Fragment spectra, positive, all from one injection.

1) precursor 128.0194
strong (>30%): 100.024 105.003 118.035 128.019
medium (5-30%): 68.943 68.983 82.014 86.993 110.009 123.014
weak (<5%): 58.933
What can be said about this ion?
Probably not a sample metabolite as such: magnesium adduct ion, MgC3H6NO3+. Confidence 0.73. Retention time: 0.2 min.

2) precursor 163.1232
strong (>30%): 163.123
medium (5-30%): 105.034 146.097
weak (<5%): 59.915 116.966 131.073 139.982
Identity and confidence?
Losses from the precursor: NH3 to 146.097. C10H15N2+; most likely C10H14N2 as [M+H]+. No structure assigned. This scan alone may not settle the call. Confidence 0.84. Retention time: 0.9 min.
Possible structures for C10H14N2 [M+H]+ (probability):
- 3-methyl-5,6,7,8-tetrahydroisoquinolin-8-amine, Cc1cc2c(cn1)C(N)CCC2, p=28%
- 6,7,8,9-tetrahydro-5H-cyclohepta[c]pyridin-9-amine, NC1CCCCc2ccncc21, p=9%
- 2,7-dimethyl-5,6-dihydrocyclopenta[b]pyridin-7-amine, Cc1ccc2c(n1)C(C)(N)CC2, p=6%
- none of these, p=57%

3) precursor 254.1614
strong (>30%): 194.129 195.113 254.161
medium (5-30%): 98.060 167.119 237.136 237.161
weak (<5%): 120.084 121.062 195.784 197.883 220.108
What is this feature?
[M+H]+ of C11H19N5O2; a weak lead is Verpacamide A, NC(N)=NCCCC1NC(=O)C2CCCN2C1=O or something close to it. Likely class: Carboxylic acids and derivatives. Confidence 0.59. Retention time: 0.4 min.
Possible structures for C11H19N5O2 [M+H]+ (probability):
- Verpacamide A, NC(N)=NCCCC1NC(=O)C2CCCN2C1=O, p=59%
- none of these, p=41%

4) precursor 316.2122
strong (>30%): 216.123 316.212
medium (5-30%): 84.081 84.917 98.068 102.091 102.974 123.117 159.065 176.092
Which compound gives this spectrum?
[M+H]+ of C16H29NO5; best candidate, uncertain: COC(=O)CCC(=O)OCCN1C(C)(C)CC(O)CC1(C)C. Confidence 0.64. Retention time: 1.1 min.
Possible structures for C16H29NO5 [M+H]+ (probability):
- COC(=O)CCC(=O)OCCN1C(C)(C)CC(O)CC1(C)C, p=64%
- C=C(CC(=O)OC)OOCCN1C(C)(C)CC(O)CC1(C)C, p=6%
- COC(=O)CCC(=O)OCCN1C(C)(C)CCC(O)C1(C)C, p=3%
- none of these, p=27%

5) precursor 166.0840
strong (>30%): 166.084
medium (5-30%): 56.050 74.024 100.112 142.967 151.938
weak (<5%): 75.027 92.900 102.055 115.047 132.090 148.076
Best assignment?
The ion is C7H13NNaO2+. This ion alone may not settle the call. Retention time: 0.3 min.

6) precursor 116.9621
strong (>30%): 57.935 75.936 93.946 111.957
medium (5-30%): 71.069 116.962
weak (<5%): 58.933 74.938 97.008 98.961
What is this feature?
Likely inorganic or metal-containing ion. Confidence 0.80. Retention time: 0.3 min.

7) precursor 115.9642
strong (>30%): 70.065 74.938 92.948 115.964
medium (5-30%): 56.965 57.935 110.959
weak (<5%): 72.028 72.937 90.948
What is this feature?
Probably not a sample metabolite as such: nickel adduct ion, NiC2H4NO+. Confidence 0.82. Retention time: 0.3 min.

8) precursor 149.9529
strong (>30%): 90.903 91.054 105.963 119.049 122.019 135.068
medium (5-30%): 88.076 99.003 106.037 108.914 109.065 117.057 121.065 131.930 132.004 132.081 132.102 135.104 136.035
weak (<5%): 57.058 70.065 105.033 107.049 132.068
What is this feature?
Likely inorganic or metal-containing ion. This scan alone may not settle the call. Confidence 0.78. Retention time: 0.3 min.

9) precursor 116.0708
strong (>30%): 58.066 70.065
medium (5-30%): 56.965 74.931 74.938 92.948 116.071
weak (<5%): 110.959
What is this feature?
Losses from the precursor: CH2O2 to 70.065. [M+H]+ of C5H9NO2; best candidate, uncertain: Proline, O=C(O)C1CCCN1. Likely class: Carboxylic acids and derivatives. Confidence 0.64. Retention time: 0.3 min.
Possible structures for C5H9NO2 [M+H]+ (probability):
- Proline, O=C(O)C1CCCN1, p=64%
- none of these, p=36%

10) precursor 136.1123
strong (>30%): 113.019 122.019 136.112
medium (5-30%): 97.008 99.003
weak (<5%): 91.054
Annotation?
Tentative composition C9H14N+. Some main peaks are unassigned, so the spectrum may be mixed. Retention time: 0.3 min.

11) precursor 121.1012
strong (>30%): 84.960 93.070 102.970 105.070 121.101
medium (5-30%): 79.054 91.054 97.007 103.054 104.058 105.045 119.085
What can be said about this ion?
Losses from the precursor: C2H4 to 93.070, C3H6 to 79.054. The ion is C9H13+. Retention time: 0.5 min.

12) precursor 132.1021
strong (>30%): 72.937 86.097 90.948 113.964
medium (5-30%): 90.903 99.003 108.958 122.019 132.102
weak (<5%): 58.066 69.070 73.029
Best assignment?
Losses from the precursor: CH2O2 to 86.097. [M+H]+ of C6H13NO2; a weak lead is Leucine, CC(C)CC(N)C(=O)O or something close to it. Some main peaks are unassigned, so the spectrum may be mixed. Retention time: 0.4 min.

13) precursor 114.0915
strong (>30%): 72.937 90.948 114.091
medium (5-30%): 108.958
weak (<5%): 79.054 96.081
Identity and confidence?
Tentative composition C6H12NO+. Some main peaks are unassigned, so the spectrum may be mixed. Retention time: 0.9 min.

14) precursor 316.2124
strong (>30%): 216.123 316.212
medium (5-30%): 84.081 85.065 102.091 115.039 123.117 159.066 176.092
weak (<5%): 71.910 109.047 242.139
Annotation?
[M+H]+ of C16H29NO5; best candidate, uncertain: COC(=O)CCC(=O)OCCN1C(C)(C)CC(O)CC1(C)C. Confidence 0.65. Retention time: 1.5 min.
Possible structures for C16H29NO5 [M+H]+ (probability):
- COC(=O)CCC(=O)OCCN1C(C)(C)CC(O)CC1(C)C, p=65%
- C=C(CC(=O)OC)OOCCN1C(C)(C)CC(O)CC1(C)C, p=6%
- COC(=O)CCC(=O)OCCN1C(C)(C)CCC(O)C1(C)C, p=3%
- none of these, p=26%

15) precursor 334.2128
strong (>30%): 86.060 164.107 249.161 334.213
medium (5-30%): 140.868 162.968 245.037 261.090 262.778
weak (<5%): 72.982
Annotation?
C18H28N3O3+; most likely C18H27N3O3 as [M+H]+. No structure assigned. Confidence 0.81. Retention time: 2.5 min.

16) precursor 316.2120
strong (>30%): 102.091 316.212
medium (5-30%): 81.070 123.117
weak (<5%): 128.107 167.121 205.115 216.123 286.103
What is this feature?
C16H30NO5+; most likely C16H29NO5 as [M+H]+. No structure assigned. Likely class: Fatty Acyls. Confidence 0.89. Retention time: 2.0 min.
Possible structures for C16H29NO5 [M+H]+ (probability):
- COC(=O)CCC(=O)OCCN1C(C)(C)CC(O)CC1(C)C, p=11%
- CC1(C)CC(OC(=O)CCCC(=O)O)CC(C)(C)N1CCO (in silico), p=3%
- COC(=O)CCC(=O)OC1CC(C)(C)N(CCO)C(C)(C)C1 (in silico), p=3%
- none of these, p=83%

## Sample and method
Mass spectrometer: Q Exactive
Study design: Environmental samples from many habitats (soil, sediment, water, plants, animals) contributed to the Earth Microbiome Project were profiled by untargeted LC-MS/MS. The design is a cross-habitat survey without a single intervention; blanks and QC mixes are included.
Run type: blank
Method: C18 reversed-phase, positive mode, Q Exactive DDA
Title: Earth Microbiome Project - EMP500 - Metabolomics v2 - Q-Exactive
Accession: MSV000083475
